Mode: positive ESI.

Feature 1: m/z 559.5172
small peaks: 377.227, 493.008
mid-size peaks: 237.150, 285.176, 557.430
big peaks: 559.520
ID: Tentative composition C36H72KO+. Another ion of the same compound would help confirm this. Retention time: 11.0 min.

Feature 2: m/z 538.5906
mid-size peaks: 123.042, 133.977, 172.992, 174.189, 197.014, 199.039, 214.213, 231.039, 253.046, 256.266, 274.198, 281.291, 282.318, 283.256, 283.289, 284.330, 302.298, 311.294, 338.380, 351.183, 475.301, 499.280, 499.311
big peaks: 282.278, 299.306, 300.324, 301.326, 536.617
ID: The ion is C36H76NO+. This scan alone may not settle the call. Retention time: 11.6 min.

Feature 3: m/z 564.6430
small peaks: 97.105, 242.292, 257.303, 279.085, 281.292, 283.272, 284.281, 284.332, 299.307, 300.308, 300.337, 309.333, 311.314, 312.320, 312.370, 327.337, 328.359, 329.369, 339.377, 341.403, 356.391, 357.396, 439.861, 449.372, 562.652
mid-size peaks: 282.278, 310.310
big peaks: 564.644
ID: The ion is C39H82N+. This scan alone may not settle the call. Retention time: 11.6 min.

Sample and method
Instrument: maXis
Study design: Fungus gardens of the ant Trachymyrmex septentrionalis colonized with the fungal strain JKS1884 were deconstructed into many sub-samples and extracted for metabolomics. The design maps chemistry across fungus garden pieces, with ants, blanks and standards as controls.
Method: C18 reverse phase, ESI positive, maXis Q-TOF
Run type: standard
Data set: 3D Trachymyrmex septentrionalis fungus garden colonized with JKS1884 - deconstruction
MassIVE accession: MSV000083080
